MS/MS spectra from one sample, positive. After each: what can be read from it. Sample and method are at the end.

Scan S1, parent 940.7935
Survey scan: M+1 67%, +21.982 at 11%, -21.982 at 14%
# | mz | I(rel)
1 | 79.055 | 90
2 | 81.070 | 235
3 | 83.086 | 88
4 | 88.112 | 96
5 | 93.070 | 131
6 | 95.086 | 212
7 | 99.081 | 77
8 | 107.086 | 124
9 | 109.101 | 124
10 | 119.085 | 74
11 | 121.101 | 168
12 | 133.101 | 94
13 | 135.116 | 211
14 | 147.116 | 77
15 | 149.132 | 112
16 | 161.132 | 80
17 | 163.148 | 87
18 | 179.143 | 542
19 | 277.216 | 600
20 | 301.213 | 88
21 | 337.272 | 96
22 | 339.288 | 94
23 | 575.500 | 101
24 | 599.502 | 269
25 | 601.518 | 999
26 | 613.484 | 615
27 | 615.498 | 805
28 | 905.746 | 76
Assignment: Tentative composition C59H106NO7+. It comes off at 14.2 min. Collision energy 25.
Assigned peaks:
79.055 C6H7+
81.070 C6H9+
83.086 C6H11+
93.070 C7H9+
95.086 C7H11+
99.081 C6H11O+
107.086 C8H11+
109.101 C8H13+
119.085 C9H11+
121.101 C9H13+
133.101 C10H13+
135.116 C10H15+
147.116 C11H15+
149.132 C11H17+
161.132 C12H17+
163.148 C12H19+
179.143 C12H19O+
277.216 C18H29O2+
339.288 C21H39O3+
599.502 C39H67O4+
601.518 C39H69O4+
613.484 C39H65O5+
615.498 C39H67O5+

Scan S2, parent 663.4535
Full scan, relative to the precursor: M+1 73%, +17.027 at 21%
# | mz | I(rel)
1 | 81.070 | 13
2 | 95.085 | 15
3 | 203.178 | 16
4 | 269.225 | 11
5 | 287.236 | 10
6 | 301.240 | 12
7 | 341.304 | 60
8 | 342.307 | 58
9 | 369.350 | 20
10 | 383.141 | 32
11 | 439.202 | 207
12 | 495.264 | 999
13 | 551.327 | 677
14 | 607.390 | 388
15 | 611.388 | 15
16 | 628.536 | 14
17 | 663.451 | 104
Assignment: Ion formula C42H64O4P+; adduct and structure open. It comes off at 14.4 min. Collision energy 25.

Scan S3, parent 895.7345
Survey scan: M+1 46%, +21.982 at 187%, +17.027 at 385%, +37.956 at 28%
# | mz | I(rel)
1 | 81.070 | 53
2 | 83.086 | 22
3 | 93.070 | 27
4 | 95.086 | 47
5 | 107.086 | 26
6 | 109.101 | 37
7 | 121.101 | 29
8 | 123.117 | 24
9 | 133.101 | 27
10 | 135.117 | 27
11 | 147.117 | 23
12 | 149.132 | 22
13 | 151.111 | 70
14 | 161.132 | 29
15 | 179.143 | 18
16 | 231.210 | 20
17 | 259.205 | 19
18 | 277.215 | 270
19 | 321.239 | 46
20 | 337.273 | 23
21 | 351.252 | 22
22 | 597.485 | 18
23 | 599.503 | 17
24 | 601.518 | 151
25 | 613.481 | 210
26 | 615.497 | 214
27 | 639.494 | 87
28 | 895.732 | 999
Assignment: Low-mass fragments fit 161.132 C12H17+, 149.132 C11H17+, 147.117 C11H15+, 135.117 C10H15+, 133.101 C10H13+, 123.117 C9H15+, 121.101 C9H13+, 109.101 C8H13+, 107.086 C8H11+, 95.086 C7H11+, 93.070 C7H9+, 83.086 C6H11+, 81.070 C6H9+. Formula: undetermined. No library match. It comes off at 14.4 min. Collision energy 25.

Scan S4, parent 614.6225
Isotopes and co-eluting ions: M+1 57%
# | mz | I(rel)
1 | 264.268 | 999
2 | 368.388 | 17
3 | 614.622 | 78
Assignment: Probably Cer 42:1;O2, C42H83NO3, as [M+H-2H2O]+. It comes off at 14.4 min. Collision energy 25.
Assigned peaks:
264.268 C18H34N+
614.622 C42H80NO+ precursor

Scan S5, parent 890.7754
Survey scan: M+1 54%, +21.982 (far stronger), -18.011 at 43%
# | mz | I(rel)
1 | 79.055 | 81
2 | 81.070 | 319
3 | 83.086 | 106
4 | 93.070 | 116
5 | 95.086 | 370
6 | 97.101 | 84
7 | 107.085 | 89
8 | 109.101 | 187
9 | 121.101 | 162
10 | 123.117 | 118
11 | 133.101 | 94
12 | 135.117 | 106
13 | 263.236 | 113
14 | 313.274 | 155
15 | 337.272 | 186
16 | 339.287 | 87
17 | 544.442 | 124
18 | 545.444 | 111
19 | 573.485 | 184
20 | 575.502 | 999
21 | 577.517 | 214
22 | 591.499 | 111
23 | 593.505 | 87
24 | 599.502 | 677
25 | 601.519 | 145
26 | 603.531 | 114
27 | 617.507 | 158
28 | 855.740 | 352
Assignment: Ion C55H104NO7+, likely [M+NH4]+ of C55H100O7; structure open. Likely class: Glycerolipids. It comes off at 14.3 min. Collision energy 25.
Assigned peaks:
79.055 C6H7+
81.070 C6H9+
83.086 C6H11+
93.070 C7H9+
95.086 C7H11+
97.101 C7H13+
107.085 C8H11+
109.101 C8H13+
121.101 C9H13+
123.117 C9H15+
133.101 C10H13+
135.117 C10H15+
313.274 C19H37O3+
545.444 C31H61O7+
575.502 C37H67O4+
591.499 C37H67O5+
601.519 C39H69O4+

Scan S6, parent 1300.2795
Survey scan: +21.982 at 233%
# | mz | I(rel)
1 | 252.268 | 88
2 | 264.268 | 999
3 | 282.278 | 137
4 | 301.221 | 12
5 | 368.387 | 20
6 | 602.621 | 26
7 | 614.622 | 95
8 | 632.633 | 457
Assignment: Ion formula C84H167N2O6+; adduct and structure open. It comes off at 14.4 min. Collision energy 25.

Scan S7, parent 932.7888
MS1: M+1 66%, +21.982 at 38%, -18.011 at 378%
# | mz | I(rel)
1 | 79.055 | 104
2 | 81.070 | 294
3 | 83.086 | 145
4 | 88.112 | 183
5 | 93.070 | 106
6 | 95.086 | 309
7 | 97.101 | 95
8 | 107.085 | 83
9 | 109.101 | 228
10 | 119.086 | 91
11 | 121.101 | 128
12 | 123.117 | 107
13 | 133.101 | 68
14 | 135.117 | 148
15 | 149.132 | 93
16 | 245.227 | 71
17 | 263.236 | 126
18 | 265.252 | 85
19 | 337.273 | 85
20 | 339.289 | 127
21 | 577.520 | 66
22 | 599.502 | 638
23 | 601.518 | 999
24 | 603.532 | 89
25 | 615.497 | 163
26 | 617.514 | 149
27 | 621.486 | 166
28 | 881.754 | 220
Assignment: Ion C57H106NO8+, likely [M+NH4]+ of C57H102O8; structure open. It comes off at 14.3 min. Collision energy 25.
Assigned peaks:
79.055 C6H7+
81.070 C6H9+
83.086 C6H11+
93.070 C7H9+
95.086 C7H11+
97.101 C7H13+
107.085 C8H11+
109.101 C8H13+
119.086 C9H11+
121.101 C9H13+
123.117 C9H15+
133.101 C10H13+
135.117 C10H15+
149.132 C11H17+
245.227 C18H29+
263.236 C18H31O+
337.273 C21H37O3+
339.289 C21H39O3+
577.520 C37H69O4+
599.502 C39H67O4+
601.518 C39H69O4+
615.497 C39H67O5+
617.514 C39H69O5+

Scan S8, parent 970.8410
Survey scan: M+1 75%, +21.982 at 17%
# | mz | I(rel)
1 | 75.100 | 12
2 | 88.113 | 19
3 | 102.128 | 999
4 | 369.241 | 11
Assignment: Tentative composition C61H112NO7+. It comes off at 14.2 min. Collision energy 25.

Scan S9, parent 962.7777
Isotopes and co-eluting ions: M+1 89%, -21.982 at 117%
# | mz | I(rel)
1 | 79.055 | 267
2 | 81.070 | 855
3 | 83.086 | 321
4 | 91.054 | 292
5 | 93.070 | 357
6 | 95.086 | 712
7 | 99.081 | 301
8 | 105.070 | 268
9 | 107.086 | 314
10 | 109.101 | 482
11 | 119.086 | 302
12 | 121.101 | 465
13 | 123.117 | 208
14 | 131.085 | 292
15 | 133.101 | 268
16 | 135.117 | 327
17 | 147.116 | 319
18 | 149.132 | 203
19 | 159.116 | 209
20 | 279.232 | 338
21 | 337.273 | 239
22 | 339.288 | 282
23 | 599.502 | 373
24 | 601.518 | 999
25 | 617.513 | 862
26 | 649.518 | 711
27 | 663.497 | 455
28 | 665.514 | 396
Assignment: Tentative composition C59H105NNaO7+. This ion alone may not settle the call. It comes off at 14.3 min. Collision energy 25.
Assigned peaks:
79.055 C6H7+
81.070 C6H9+
83.086 C6H11+
91.054 C7H7+
93.070 C7H9+
95.086 C7H11+
99.081 C6H11O+
105.070 C8H9+
107.086 C8H11+
109.101 C8H13+
119.086 C9H11+
121.101 C9H13+
123.117 C9H15+
131.085 C10H11+
133.101 C10H13+
135.117 C10H15+
147.116 C11H15+
149.132 C11H17+
159.116 C12H15+
279.232 C18H31O2+
663.497 C41H68NaO5+

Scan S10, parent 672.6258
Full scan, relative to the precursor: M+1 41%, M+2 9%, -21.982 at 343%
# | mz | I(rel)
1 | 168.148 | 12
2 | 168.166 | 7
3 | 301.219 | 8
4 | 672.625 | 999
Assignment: Ion formula C42H83NNaO3+; adduct and structure open. This ion alone may not settle the call. It comes off at 14.2 min. Collision energy 25.

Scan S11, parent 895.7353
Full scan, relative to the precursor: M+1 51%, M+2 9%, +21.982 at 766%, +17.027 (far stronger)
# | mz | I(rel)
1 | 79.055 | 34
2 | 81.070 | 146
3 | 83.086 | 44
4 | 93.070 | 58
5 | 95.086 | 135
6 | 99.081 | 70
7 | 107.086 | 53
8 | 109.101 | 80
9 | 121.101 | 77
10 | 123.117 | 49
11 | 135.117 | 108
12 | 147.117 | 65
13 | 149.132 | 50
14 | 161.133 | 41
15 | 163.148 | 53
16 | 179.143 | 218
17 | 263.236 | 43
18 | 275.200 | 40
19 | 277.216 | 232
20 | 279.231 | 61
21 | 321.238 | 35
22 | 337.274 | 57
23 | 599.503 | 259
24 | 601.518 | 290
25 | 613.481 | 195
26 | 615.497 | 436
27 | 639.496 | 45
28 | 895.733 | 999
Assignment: Tentative composition C55H100NaO7+. It comes off at 14.3 min. Collision energy 25.
Assigned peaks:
79.055 C6H7+
81.070 C6H9+
83.086 C6H11+
93.070 C7H9+
95.086 C7H11+
99.081 C6H11O+
107.086 C8H11+
109.101 C8H13+
121.101 C9H13+
123.117 C9H15+
135.117 C10H15+
147.117 C11H15+
149.132 C11H17+
161.133 C12H17+
163.148 C12H19+
179.143 C12H19O+
263.236 C16H32NaO+
279.231 C18H31O2+
337.274 C21H37O3+
639.496 C39H68NaO5+
895.733 C55H100NaO7+ precursor

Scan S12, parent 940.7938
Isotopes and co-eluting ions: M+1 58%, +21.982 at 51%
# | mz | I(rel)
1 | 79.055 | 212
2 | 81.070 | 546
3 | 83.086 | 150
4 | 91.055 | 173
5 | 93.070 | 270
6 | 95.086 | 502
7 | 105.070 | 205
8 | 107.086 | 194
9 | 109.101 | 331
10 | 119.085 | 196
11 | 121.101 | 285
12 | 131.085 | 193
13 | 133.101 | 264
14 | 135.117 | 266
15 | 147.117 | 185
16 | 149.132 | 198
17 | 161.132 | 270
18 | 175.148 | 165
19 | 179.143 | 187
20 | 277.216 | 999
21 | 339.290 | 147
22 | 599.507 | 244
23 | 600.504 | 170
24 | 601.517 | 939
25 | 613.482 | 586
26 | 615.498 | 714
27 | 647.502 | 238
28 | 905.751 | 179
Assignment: Tentative composition C59H106NO7+. It comes off at 14.3 min. Collision energy 25.
Assigned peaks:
79.055 C6H7+
81.070 C6H9+
83.086 C6H11+
91.055 C7H7+
93.070 C7H9+
95.086 C7H11+
105.070 C8H9+
107.086 C8H11+
109.101 C8H13+
119.085 C9H11+
121.101 C9H13+
131.085 C10H11+
133.101 C10H13+
135.117 C10H15+
147.117 C11H15+
149.132 C11H17+
161.132 C12H17+
175.148 C13H19+
179.143 C12H19O+
277.216 C18H29O2+
339.290 C21H39O3+
599.507 C39H67O4+
613.482 C39H65O5+
615.498 C39H67O5+

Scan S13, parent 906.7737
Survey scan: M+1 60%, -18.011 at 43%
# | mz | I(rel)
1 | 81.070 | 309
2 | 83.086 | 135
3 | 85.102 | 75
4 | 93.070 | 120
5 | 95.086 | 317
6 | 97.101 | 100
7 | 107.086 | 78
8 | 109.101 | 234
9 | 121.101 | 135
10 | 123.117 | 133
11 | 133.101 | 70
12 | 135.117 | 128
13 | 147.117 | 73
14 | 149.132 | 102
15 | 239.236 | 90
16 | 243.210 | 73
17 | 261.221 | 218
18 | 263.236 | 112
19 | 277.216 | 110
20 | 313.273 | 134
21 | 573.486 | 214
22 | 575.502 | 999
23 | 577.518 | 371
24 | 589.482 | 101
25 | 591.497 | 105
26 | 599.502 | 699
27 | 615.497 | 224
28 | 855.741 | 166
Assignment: Ion C55H104NO8+, likely [M+NH4]+ of C55H100O8; structure open. It comes off at 14.4 min. Collision energy 25.
Assigned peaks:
81.070 C6H9+
83.086 C6H11+
85.102 C6H13+
93.070 C7H9+
95.086 C7H11+
97.101 C7H13+
107.086 C8H11+
109.101 C8H13+
121.101 C9H13+
123.117 C9H15+
133.101 C10H13+
135.117 C10H15+
147.117 C11H15+
149.132 C11H17+
239.236 C16H31O+
243.210 C18H27+
261.221 C18H29O+
263.236 C18H31O+
277.216 C18H29O2+
313.273 C19H37O3+
573.486 C37H65O4+
575.502 C37H67O4+
577.518 C37H69O4+
589.482 C37H65O5+
591.497 C37H67O5+

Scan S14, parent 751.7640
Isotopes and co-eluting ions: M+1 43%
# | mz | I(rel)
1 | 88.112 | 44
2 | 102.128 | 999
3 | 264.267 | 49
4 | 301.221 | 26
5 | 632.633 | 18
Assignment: Low-mass fragments fit 102.128 C6H16N+. Ranked ion formulas (unconfirmed): C48H99N2O3+ (70% of fragment height). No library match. It comes off at 14.4 min. Collision energy 25.

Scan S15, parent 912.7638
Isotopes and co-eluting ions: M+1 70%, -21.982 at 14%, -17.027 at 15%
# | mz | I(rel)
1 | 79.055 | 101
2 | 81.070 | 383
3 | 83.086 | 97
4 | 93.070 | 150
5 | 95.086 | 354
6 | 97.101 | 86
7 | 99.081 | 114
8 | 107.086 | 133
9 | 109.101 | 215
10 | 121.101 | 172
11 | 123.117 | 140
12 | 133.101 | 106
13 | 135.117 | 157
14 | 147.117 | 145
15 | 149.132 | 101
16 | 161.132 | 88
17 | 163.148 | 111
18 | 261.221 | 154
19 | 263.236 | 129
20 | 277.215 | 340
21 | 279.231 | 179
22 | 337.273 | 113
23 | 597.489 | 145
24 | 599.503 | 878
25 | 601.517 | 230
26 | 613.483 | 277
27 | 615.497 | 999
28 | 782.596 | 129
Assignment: Tentative composition C57H102NO7+. It comes off at 14.3 min. Collision energy 25.
Assigned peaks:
79.055 C6H7+
81.070 C6H9+
83.086 C6H11+
93.070 C7H9+
95.086 C7H11+
97.101 C7H13+
99.081 C6H11O+
107.086 C8H11+
109.101 C8H13+
121.101 C9H13+
123.117 C9H15+
133.101 C10H13+
135.117 C10H15+
147.117 C11H15+
149.132 C11H17+
161.132 C12H17+
163.148 C12H19+
261.221 C18H29O+
263.236 C18H31O+
277.215 C18H29O2+
279.231 C18H31O2+
337.273 C21H37O3+
597.489 C39H65O4+
599.503 C39H67O4+
613.483 C39H65O5+
615.497 C39H67O5+

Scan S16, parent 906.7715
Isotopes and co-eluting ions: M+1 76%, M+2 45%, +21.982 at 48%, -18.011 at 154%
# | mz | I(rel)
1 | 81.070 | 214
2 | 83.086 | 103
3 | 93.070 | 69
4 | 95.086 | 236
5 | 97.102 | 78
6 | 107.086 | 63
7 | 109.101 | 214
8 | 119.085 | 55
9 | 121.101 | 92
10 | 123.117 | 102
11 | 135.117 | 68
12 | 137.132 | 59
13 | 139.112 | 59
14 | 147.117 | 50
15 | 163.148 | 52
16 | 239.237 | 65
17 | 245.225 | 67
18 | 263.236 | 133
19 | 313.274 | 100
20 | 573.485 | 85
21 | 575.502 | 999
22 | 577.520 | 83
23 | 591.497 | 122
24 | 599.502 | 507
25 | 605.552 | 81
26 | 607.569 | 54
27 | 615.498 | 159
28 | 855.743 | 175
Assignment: Ion C55H104NO8+, likely [M+NH4]+ of C55H100O8; structure open. It comes off at 14.3 min. Collision energy 25.
Assigned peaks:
81.070 C6H9+
83.086 C6H11+
93.070 C7H9+
95.086 C7H11+
97.102 C7H13+
107.086 C8H11+
109.101 C8H13+
119.085 C9H11+
121.101 C9H13+
123.117 C9H15+
135.117 C10H15+
137.132 C10H17+
139.112 C9H15O+
147.117 C11H15+
163.148 C12H19+
239.237 C16H31O+
263.236 C18H31O+
313.274 C19H37O3+
575.502 C37H67O4+
577.520 C37H69O4+
591.497 C37H67O5+
605.552 C39H73O4+
607.569 C39H75O4+

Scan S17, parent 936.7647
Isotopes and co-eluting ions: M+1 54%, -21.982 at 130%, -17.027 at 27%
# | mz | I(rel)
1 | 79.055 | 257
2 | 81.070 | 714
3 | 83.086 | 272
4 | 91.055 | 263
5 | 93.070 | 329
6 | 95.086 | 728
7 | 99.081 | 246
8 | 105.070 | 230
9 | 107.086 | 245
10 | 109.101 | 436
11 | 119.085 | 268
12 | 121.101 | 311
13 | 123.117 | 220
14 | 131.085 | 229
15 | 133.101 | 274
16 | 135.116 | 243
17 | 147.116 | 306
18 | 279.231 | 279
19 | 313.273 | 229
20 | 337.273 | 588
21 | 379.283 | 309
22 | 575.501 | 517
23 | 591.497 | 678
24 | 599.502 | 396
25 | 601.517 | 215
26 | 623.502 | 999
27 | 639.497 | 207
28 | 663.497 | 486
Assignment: Low-mass fragments fit 147.116 C11H15+, 135.116 C10H15+, 133.101 C10H13+, 131.085 C10H11+, 123.117 C9H15+, 121.101 C9H13+, 119.085 C9H11+, 109.101 C8H13+, 107.086 C8H11+, 105.070 C8H9+, 99.081 C6H11O+, 95.086 C7H11+, 93.070 C7H9+, 91.055 C7H7+, 83.086 C6H11+, 81.070 C6H9+, 79.055 C6H7+. Formula: undetermined. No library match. It comes off at 14.3 min. Collision energy 25.

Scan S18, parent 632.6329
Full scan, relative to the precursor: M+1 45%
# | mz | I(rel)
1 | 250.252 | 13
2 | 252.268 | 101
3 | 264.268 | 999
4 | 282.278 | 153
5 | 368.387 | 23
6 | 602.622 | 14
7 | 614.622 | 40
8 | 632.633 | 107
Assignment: Ion formula C42H82NO2+; adduct and structure open. It comes off at 14.2 min. Collision energy 25.

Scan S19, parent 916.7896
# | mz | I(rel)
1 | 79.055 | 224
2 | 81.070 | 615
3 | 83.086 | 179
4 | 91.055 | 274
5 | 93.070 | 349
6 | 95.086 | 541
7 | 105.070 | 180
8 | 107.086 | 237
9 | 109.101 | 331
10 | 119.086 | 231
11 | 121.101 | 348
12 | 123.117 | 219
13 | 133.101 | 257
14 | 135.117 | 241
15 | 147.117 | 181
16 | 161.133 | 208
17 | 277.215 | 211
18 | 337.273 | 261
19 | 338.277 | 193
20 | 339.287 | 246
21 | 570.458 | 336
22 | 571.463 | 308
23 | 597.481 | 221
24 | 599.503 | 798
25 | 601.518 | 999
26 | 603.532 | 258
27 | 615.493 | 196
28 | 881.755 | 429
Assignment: Tentative composition C57H104NO7+. The spectrum may be mixed. It comes off at 14.4 min. Collision energy 25.

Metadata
Organism: Mus musculus
Mass spectrometer: Thermo Q Exactive Plus Orbitrap
Study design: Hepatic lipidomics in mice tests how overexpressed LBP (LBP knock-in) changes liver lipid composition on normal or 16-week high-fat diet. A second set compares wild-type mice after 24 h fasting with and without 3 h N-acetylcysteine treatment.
Treatment: 24 h fasting, no NAC
Genotype: wild type
Material: liver
Method: positive mode, reversed phase C18
This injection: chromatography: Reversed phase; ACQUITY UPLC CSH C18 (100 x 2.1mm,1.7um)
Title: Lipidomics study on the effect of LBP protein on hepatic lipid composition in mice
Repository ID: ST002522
